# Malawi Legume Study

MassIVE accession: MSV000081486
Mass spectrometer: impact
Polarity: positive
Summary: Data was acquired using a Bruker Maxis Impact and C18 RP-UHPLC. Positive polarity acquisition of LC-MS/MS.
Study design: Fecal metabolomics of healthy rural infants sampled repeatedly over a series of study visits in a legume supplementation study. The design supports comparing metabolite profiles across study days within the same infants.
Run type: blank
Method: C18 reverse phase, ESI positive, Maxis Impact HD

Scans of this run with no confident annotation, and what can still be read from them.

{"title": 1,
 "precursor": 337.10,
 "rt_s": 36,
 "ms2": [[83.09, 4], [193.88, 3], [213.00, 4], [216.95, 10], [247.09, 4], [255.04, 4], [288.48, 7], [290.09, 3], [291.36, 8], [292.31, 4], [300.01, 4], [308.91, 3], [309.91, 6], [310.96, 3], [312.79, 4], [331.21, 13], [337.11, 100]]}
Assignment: The ion is C18H18NaO5+. Another ion of the same compound would help confirm this.

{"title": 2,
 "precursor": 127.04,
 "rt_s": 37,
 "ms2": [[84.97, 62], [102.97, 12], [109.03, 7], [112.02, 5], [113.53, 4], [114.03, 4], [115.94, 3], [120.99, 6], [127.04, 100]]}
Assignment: Likely inorganic or metal-containing ion. A better scan would help confirm this.

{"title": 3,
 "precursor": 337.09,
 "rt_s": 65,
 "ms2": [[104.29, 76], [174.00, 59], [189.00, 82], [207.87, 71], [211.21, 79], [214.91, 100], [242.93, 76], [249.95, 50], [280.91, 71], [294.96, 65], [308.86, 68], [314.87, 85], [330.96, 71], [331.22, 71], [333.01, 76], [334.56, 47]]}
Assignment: Best ion formula, uncertain: C16H17O8+. Another ion of the same compound would help confirm this.

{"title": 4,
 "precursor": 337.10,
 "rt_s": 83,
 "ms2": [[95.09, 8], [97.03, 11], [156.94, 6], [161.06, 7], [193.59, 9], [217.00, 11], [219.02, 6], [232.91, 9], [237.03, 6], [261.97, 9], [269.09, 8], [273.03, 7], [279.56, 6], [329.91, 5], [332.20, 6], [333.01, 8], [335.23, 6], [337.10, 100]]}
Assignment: Best ion formula, uncertain: C18H18NaO5+. Another ion of the same compound would help confirm this.

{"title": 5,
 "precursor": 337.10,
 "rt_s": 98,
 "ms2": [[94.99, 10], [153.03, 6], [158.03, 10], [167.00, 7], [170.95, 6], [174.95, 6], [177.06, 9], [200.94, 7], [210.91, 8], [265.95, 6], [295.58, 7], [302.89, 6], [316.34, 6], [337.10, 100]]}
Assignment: Best ion formula, uncertain: C19H17N2O2S+. A better scan would help confirm this.

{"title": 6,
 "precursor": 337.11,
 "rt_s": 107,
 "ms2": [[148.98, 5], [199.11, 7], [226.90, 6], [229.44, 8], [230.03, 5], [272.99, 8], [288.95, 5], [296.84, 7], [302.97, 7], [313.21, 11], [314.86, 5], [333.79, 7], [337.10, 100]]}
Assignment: The ion is C18H18NaO5+. Another ion of the same compound would help confirm this.

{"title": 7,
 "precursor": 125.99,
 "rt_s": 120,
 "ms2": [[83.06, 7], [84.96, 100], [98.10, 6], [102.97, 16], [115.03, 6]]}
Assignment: Likely iron adduct ion: FeC3H6N2+. A better scan would help confirm this.

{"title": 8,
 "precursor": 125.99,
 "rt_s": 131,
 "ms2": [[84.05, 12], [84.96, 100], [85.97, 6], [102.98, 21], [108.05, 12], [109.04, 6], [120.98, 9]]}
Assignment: Likely calcium adduct ion: CaC3H4NO2+. A better scan would help confirm this.

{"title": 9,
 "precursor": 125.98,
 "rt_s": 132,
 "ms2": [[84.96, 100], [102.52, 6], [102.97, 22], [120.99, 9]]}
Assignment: Likely inorganic or metal-containing ion. A better scan would help confirm this.

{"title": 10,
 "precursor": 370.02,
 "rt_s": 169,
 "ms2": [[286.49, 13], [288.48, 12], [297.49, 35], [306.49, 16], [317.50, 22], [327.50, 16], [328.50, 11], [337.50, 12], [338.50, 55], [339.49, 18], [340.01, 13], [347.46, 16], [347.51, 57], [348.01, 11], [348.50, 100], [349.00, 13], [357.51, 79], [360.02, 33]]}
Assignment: Best ion formula, uncertain: C16H13NNaO4S2+. Another ion of the same compound would help confirm this.

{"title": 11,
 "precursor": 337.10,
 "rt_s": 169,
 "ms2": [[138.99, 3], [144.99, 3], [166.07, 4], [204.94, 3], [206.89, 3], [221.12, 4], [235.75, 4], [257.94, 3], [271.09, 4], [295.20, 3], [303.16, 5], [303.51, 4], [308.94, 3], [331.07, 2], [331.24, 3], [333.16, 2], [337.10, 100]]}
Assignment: The ion is C18H18NaO5+. Another ion of the same compound would help confirm this.

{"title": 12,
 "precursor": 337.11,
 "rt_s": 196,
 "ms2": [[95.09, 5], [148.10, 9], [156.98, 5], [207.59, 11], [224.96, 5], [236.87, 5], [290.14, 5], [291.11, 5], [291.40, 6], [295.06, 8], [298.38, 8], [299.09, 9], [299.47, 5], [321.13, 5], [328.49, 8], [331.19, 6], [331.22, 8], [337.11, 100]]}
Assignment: The ion is C18H18NaO5+. Another ion of the same compound would help confirm this.

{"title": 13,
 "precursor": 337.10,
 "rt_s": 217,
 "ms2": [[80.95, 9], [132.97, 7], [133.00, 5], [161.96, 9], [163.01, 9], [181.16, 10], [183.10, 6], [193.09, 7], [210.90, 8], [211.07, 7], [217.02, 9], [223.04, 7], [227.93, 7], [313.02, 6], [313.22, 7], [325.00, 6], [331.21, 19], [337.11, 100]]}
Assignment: The ion is C18H18NaO5+. Another ion of the same compound would help confirm this.

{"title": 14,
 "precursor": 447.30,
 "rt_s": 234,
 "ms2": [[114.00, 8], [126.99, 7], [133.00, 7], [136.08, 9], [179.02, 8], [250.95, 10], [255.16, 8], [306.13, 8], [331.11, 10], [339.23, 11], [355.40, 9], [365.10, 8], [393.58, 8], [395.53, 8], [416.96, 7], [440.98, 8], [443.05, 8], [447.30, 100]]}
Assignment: Best ion formula, uncertain: C21H44NaO8+. Another ion of the same compound would help confirm this.

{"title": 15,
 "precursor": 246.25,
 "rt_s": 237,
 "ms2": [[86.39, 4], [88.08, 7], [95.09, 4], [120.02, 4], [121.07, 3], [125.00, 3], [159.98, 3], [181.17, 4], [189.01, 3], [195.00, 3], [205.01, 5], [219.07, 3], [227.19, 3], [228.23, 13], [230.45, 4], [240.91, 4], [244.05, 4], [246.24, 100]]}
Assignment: The ion is C14H32NO2+. A better scan would help confirm this.

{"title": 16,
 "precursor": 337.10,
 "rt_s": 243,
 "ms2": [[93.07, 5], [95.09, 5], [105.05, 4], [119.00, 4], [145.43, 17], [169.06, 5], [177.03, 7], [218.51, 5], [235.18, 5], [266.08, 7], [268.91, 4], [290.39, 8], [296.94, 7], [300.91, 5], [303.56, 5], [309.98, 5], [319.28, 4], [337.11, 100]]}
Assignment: Best ion formula, uncertain: C18H18NaO5+. Another ion of the same compound would help confirm this.

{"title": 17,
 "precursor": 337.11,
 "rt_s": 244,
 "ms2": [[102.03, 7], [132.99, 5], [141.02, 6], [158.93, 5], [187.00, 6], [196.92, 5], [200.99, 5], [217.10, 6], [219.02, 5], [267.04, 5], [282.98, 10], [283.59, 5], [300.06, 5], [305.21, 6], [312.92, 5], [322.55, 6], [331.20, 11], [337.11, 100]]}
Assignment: Best ion formula, uncertain: C20H17O5+. May be an in-source fragment.

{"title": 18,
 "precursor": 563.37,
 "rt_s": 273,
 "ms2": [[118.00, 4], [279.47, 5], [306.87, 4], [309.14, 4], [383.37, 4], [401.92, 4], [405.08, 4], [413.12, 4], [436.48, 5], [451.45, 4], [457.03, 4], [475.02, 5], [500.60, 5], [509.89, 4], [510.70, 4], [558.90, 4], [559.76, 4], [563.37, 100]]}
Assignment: The ion is C27H56NaO10+. Another ion of the same compound would help confirm this.

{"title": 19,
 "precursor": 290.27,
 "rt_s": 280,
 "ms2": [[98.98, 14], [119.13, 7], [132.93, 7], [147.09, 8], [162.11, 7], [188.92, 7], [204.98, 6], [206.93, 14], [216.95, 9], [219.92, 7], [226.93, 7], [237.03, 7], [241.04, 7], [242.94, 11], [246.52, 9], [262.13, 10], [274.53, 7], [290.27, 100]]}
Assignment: Best ion formula, uncertain: C16H36NO3+. A better scan would help confirm this.

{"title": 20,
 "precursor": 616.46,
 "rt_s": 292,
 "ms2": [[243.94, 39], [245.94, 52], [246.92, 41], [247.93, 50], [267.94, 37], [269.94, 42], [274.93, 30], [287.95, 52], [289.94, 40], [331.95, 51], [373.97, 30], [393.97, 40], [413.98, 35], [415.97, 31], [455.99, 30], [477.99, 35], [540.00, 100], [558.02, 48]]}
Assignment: Best ion formula, uncertain: C30H66NO11+. A better scan would help confirm this.

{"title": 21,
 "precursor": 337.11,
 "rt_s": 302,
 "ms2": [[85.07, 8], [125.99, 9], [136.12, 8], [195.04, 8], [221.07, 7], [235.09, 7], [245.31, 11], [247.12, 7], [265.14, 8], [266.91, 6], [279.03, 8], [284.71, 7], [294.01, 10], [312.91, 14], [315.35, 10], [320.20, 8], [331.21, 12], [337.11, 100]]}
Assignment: The ion is C20H17O5+. A better scan would help confirm this.

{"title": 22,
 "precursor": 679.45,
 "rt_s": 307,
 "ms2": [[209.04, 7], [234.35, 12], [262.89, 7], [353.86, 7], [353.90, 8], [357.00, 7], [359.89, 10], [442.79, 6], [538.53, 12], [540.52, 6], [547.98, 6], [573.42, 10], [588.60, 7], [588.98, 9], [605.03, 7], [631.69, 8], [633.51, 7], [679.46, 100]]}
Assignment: Best ion formula, uncertain: C33H68NaO12+. Another ion of the same compound would help confirm this.

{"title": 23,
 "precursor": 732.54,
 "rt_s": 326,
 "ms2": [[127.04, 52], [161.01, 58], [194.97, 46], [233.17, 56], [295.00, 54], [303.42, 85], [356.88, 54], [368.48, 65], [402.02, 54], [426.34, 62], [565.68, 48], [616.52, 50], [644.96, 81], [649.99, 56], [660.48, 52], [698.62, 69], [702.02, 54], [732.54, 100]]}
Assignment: Best ion formula, uncertain: C36H78NO13+. A better scan would help confirm this.

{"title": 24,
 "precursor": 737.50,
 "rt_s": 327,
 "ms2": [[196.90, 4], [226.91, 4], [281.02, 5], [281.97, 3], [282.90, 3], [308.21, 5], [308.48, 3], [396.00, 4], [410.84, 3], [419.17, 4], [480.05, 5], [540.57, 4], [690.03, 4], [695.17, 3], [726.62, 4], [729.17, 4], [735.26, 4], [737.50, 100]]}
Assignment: Best ion formula, uncertain: C36H74NaO13+. Another ion of the same compound would help confirm this.

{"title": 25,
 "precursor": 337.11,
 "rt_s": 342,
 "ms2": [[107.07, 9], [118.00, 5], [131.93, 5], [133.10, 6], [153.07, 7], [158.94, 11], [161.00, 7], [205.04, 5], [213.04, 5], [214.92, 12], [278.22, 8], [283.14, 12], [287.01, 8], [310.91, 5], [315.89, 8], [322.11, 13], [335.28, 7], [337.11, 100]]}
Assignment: Best ion formula, uncertain: C20H17O5+. May be an in-source fragment.
